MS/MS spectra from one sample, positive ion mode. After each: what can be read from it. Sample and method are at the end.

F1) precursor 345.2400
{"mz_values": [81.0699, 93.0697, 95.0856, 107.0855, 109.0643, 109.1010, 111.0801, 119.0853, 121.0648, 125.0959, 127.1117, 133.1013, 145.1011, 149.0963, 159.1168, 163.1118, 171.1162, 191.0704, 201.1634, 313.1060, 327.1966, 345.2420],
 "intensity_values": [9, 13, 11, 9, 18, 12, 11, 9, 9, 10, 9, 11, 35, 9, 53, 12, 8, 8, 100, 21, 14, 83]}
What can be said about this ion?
Low-mass fragments fit 163.1118 C11H15O+, 145.1011 C11H13+, 109.1010 C8H13+, 109.0643 C7H9O+, 93.0697 C7H9+. Tentative formulas, best first: C20H34NaO3+ 0.22. Retention 4.1 min.

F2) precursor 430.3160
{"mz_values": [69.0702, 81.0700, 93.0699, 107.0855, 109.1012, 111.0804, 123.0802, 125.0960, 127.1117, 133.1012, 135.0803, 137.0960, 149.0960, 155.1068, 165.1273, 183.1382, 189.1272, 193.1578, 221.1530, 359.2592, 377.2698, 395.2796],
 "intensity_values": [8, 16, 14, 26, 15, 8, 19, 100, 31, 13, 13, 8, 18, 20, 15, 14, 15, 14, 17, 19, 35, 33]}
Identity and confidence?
Losses from the precursor: H2O + NH3 to 395.2796. Likely formula C23H40O6 ([M+NH4]+, ion C23H44NO6+). Retention 4.9 min.

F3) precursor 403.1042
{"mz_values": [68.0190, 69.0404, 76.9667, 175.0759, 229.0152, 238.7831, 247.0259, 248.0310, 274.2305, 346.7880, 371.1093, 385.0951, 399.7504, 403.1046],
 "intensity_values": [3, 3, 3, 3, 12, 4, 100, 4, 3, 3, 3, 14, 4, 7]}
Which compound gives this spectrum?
Losses from the precursor: H2O to 385.0951. Tentative formulas, best first: C11H24N4O8PS+ 0.20. Retention 2.7 min.

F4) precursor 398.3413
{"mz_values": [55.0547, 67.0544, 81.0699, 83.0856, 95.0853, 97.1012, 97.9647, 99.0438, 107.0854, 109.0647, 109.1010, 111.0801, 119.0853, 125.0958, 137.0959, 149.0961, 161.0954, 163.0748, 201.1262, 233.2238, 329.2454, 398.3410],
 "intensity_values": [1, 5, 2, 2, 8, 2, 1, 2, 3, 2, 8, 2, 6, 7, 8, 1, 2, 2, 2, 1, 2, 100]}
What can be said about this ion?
Peaks explained: 137.0959 C9H13O+, 109.1010 C8H13+, 95.0853 C7H11+. Best ion formula, uncertain: C27H44NO+. Retention 4.5 min.

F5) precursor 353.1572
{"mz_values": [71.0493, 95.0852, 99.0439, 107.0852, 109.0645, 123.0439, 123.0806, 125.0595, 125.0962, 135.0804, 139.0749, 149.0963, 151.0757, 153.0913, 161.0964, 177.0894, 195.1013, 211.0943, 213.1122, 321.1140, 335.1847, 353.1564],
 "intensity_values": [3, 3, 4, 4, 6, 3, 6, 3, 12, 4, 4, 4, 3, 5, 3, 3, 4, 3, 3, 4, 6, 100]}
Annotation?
Low-mass fragments fit 153.0913 C9H13O2+, 149.0963 C10H13O+, 125.0962 C8H13O+, 123.0806 C8H11O+, 109.0645 C7H9O+. Retention 3.8 min.

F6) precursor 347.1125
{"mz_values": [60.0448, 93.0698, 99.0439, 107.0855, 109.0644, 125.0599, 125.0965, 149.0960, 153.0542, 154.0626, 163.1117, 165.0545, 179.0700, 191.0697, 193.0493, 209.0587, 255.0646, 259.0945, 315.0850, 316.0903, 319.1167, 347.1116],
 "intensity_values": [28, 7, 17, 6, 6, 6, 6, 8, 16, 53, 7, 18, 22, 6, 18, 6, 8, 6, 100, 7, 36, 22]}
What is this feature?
Fragment formulas: 319.1167 C17H19O6+, 193.0493 C10H9O4+, 179.0700 C10H11O3+, 165.0545 C9H9O3+, 153.0542 C8H9O3+, 99.0439 C5H7O2+. Likely formula C18H18O7 ([M+H]+, ion C18H19O7+). Retention 3.6 min.

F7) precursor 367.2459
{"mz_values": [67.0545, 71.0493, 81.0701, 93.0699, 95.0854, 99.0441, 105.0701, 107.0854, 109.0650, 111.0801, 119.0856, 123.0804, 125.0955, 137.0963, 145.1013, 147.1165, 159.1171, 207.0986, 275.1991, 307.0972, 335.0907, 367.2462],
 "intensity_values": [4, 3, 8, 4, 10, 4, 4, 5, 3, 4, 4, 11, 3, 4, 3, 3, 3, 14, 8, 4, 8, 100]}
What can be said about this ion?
Best ion formula, uncertain: C21H35O5+. A better scan would help confirm this. Retention 4.3 min.

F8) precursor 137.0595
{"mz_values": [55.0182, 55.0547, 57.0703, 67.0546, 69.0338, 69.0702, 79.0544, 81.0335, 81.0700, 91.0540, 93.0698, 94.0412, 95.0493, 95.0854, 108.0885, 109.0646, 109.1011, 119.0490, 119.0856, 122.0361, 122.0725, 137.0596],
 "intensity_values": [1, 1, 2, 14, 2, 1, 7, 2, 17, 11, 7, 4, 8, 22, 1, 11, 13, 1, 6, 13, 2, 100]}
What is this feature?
Losses from the precursor: CO to 109.0646, C2H2O to 95.0493, CO2 to 93.0698, CH2O2 to 91.0540. Main product ions: 109.0646 C7H9O+, 91.0540 C7H7+, 81.0700 C6H9+, 67.0546 C5H7+. Likely formula C8H8O2 ([M+H]+, ion C8H9O2+). Retention 4.5 min.

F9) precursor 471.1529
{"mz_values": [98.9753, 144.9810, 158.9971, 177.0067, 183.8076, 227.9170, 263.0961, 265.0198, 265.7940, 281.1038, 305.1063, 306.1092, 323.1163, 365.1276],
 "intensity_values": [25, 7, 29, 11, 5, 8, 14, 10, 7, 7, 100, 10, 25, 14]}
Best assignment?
Probably not a sample metabolite as such: iron adduct ion, FeC18H31N4O7+. Retention 2.4 min.

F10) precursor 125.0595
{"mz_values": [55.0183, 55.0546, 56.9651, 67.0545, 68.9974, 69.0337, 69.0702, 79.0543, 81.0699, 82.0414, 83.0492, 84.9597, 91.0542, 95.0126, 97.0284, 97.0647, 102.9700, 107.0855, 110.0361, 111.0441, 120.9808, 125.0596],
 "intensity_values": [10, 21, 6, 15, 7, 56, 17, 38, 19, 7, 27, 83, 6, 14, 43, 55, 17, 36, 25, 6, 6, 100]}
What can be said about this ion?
Losses from the precursor: CO to 97.0647, C2H4 to 97.0284, C2H2O to 83.0492, CH2O2 to 79.0543. Likely formula C7H8O2 ([M+H]+, ion C7H9O2+). Retention 3.4 min.
Chance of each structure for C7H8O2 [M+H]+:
- Methylhydroquinone, Cc1cc(O)ccc1O (5%)
- Gastrodigenin, OCc1ccc(O)cc1 (4%)
- 3-hydroxybenzyl alcohol, OCc1cccc(O)c1 (4%)
- not listed (87%)

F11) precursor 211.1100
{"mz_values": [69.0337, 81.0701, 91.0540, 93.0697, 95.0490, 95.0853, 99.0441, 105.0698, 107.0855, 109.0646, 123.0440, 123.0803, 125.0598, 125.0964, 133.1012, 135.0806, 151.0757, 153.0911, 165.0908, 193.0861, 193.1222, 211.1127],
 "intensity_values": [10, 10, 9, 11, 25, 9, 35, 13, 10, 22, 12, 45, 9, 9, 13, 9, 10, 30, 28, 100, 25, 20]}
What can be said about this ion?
Low-mass fragments fit 133.1012 C10H13+, 123.0803 C8H11O+, 109.0646 C7H9O+, 105.0698 C8H9+, 95.0490 C6H7O+. Retention 2.6 min.

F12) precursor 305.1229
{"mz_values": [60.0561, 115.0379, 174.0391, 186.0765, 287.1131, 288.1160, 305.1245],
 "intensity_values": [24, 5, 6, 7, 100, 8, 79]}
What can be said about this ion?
Losses from the precursor: H2O to 287.1131. Tentative formulas, best first: C13H21O8+ 0.88. If right, neutral C13H20O8, [M+H]+. Retention 0.4 min.

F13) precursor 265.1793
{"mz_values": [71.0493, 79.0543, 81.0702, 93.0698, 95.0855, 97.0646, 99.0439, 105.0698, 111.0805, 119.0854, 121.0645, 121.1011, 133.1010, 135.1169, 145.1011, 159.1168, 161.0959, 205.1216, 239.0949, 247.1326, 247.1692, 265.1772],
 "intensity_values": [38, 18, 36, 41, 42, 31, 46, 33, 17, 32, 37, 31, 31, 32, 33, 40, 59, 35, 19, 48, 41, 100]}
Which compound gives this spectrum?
Losses from the precursor: H2O to 247.1692. Low-mass fragments fit 159.1168 C12H15+, 99.0439 C5H7O2+, 95.0855 C7H11+, 93.0698 C7H9+, 71.0493 C4H7O+. Retention 3.9 min.

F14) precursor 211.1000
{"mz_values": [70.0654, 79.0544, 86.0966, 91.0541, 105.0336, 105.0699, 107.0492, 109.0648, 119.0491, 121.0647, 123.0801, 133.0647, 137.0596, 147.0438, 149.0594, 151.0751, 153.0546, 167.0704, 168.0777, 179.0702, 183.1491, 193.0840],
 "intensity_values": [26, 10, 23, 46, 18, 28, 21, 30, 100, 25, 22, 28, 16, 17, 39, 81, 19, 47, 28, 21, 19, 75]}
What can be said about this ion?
Low-mass fragments fit 105.0699 C8H9+, 91.0541 C7H7+, 79.0544 C6H7+, 70.0654 C4H8N+. Possible markers: 91.0541 (benzyl or tropylium), 70.0654 (proline immonium). Retention 2.5 min.

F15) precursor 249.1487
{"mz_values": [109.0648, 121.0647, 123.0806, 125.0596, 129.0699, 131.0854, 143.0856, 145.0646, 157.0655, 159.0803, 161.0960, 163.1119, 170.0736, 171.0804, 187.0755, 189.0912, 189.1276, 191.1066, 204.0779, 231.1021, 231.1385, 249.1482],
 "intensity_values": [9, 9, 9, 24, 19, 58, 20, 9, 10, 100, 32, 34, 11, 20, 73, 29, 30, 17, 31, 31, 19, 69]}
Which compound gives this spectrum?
Losses from the precursor: H2O to 231.1385, C2H4O2 to 189.1276. Composition C15H21O3+; not identified further. A better scan would help confirm this. Retention 2.4 min.

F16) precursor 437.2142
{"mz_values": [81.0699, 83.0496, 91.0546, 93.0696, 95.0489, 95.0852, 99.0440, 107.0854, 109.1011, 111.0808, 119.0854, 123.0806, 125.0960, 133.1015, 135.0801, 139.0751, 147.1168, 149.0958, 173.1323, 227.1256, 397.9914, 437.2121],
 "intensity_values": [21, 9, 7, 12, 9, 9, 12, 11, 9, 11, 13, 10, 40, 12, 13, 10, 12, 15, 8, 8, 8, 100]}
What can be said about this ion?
Best ion formula, uncertain: C21H34NaO8+. This ion alone may not settle the call. Retention 4.6 min.

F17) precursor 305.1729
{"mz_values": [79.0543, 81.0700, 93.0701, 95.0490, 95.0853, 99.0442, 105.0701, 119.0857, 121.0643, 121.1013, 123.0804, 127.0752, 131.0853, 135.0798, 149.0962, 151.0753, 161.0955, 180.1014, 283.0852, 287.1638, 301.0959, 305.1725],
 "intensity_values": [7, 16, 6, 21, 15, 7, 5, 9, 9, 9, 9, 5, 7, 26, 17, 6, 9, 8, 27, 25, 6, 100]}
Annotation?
Losses from the precursor: H2O to 287.1638. Low-mass fragments fit 149.0962 C10H13O+, 123.0804 C8H11O+, 95.0853 C7H11+, 95.0490 C6H7O+, 81.0700 C6H9+. Retention 3.9 min.

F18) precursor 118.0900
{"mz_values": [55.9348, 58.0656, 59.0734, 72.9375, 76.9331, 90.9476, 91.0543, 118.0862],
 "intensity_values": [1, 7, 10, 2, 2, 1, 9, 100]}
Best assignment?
Unassigned. Retention 2.6 min.

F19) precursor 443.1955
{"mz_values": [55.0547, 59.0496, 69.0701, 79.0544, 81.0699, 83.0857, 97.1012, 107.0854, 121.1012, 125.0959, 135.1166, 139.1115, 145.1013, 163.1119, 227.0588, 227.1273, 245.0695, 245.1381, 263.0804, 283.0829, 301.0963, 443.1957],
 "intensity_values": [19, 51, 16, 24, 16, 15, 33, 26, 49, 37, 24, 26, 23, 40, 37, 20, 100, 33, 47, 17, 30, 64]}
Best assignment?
Low-mass fragments fit 163.1119 C11H15O+, 125.0959 C8H13O+, 121.1012 C9H13+, 97.1012 C7H13+, 59.0496 C3H7O+. Tentative formulas, best first: C19H31N4O6S+ 0.22. Retention 4.4 min.

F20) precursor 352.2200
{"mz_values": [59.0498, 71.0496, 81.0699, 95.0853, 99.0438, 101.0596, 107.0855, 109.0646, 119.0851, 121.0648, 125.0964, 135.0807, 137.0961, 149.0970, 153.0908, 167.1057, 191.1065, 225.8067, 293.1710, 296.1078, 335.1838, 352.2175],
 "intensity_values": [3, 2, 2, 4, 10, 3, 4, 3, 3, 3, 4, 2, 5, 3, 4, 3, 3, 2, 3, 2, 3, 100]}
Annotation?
Low-mass fragments fit 137.0961 C9H13O+, 125.0964 C8H13O+, 107.0855 C8H11+, 99.0438 C5H7O2+, 95.0853 C7H11+. Retention 3.8 min.

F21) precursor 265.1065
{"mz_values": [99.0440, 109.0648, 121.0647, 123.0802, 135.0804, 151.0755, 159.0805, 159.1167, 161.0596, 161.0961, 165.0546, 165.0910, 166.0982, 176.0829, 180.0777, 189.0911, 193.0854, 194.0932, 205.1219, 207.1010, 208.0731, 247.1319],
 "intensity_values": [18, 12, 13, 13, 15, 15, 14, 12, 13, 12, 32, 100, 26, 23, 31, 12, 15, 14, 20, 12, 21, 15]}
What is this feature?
Likely formula C14H16O5 ([M+H]+, ion C14H17O5+). Retention 3.7 min.

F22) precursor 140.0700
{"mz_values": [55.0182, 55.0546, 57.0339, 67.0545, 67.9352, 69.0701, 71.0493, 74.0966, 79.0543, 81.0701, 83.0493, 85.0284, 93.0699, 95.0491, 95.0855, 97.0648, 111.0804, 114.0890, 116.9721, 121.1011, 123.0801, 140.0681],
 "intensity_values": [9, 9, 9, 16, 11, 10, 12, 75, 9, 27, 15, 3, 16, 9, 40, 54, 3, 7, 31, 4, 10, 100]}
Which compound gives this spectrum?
Losses from the precursor: HNCO to 97.0648, CH3NO to 95.0491. Low-mass fragments fit 97.0648 C6H9O+, 93.0699 C7H9+, 81.0701 C6H9+, 74.0966 C4H12N+, 67.0545 C5H7+. Retention 4.6 min.

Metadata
Source: Homo sapiens
Instrument: Q Exactive
Material: stool
Time: visit 2
Extract: ethanol-water (9:1)
Treatment: sleep restriction/sleep loss
Method: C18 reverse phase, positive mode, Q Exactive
Title: ONR Primary - Stool
